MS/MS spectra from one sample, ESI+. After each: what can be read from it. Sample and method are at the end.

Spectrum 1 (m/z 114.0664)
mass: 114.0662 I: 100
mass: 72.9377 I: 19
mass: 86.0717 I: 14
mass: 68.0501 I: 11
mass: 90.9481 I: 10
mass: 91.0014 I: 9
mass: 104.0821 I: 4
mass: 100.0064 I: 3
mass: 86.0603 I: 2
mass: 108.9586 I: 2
Ion formula C4H8N3O+; adduct and structure open. This scan alone may not settle the call. Retention time: 8.2 min.

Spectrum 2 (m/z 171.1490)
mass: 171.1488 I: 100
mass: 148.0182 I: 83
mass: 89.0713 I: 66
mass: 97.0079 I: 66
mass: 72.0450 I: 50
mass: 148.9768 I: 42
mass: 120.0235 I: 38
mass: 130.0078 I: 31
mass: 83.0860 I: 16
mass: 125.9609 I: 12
C9H19N2O+; most likely C9H18N2O as [M+H]+. No structure assigned. Some main peaks are unassigned, so the spectrum may be mixed. Retention time: 8.2 min.

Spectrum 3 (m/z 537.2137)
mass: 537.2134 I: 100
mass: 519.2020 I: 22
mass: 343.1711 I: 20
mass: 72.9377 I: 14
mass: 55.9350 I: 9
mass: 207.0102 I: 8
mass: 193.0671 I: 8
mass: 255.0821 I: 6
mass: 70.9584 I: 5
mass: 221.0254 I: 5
Unassigned. Retention time: 8.1 min.

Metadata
Source: Homo sapiens
Study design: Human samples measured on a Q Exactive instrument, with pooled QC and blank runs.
Method: Q Exactive
Study: data grenoble-08-06-2020-blabla
